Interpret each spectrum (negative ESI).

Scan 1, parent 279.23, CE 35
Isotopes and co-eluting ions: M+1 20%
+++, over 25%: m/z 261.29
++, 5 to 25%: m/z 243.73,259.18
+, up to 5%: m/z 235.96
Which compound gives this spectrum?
Composition C18H31O2-; not identified further. A better scan would help confirm this. It comes off at 4835 s.

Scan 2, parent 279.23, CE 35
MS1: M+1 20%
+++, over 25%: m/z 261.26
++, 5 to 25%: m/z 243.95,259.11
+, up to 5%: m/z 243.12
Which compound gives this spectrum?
Composition C18H31O2-; not identified further. A better scan would help confirm this. It comes off at 4838 s.

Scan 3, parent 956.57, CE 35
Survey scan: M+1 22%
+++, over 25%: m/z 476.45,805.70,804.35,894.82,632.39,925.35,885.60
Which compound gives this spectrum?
Tentatively 001, RAD, COC1CC2CCC(C)C(O)(O2)C(=O)C(=O)N2CCCCC2C(=O)OC(C(C)CC2CCC(OCCO)C(OC)C2)CC(=O)C(C)C=C(C)C(O)C(OC)C(=O)C(C)CC(C)C=CC=CC=C1C (C53H83NO14, [M-H]-). It comes off at 4849 s.

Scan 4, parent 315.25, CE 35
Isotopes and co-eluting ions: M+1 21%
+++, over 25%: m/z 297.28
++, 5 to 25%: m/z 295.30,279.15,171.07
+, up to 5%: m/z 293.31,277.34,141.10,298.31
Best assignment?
Best ion formula, uncertain: C18H35O4-. A better scan would help confirm this. It comes off at 4876 s.

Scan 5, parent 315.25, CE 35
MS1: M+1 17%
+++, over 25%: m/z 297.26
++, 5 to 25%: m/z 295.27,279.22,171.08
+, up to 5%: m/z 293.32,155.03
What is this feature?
Best ion formula, uncertain: C18H35O4-. A better scan would help confirm this. It comes off at 4878 s.

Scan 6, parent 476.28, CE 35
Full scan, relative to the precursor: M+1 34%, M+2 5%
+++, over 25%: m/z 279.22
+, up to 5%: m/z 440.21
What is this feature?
A weak lead: LPE 18:2, C23H44NO7P, [M-H]-. A better scan would help confirm this. It comes off at 4901 s.

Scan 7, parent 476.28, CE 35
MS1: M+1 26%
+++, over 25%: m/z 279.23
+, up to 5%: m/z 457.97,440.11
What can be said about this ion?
Best ion formula, uncertain: C23H43NO7P-. It comes off at 4928 s.

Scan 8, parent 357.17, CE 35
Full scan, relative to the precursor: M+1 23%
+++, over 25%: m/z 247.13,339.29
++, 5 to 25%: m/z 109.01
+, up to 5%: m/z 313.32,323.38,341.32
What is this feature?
Tentatively Malabaricone C, O=C(CCCCCCCCc1ccc(O)c(O)c1)c1c(O)cccc1O (C21H26O5, [M-H]-). It comes off at 4972 s.
Chance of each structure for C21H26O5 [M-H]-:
  Malabaricone C, O=C(CCCCCCCCc1ccc(O)c(O)c1)c1c(O)cccc1O 56%
  other 44%

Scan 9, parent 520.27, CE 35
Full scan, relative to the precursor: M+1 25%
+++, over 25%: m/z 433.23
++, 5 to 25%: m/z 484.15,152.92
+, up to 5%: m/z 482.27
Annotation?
Best ion formula, uncertain: C24H43NO9P-. It comes off at 5030 s.

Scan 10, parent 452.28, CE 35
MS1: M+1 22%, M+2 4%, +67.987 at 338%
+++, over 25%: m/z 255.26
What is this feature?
Best ion formula, uncertain: C21H43NO7P-. A better scan would help confirm this. It comes off at 5031 s.

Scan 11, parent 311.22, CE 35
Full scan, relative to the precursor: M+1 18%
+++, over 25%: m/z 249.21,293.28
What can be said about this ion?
Best ion formula, uncertain: C18H31O4-. It comes off at 5114 s.

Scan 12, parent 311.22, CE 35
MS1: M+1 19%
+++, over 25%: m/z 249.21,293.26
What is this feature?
Best ion formula, uncertain: C18H31O4-. A better scan would help confirm this. It comes off at 5117 s.

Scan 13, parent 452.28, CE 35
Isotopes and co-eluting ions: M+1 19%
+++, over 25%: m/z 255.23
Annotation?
A weak lead: LPE 16:0, C21H44NO7P, [M-H]-. It comes off at 5118 s.

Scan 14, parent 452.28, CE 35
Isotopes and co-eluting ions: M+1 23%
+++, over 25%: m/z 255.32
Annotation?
Best ion formula, uncertain: C21H43NO7P-. A better scan would help confirm this. It comes off at 5120 s.

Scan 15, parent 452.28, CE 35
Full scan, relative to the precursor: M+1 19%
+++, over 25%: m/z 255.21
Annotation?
A weak lead: LPE 16:0, C21H44NO7P, [M-H]-. A better scan would help confirm this. It comes off at 5122 s.

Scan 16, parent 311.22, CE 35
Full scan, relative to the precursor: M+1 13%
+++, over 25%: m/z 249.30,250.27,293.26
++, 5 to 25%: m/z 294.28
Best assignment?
Best ion formula, uncertain: C18H31O4-. A better scan would help confirm this. It comes off at 5124 s.

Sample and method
Listed for the study as a whole: food metagenome, blank sample
Instrument: LTQ-FT (Thermo Fisher Scientific)
This injection: food: Pork sausage Vienna; organism: food metagenome
Title: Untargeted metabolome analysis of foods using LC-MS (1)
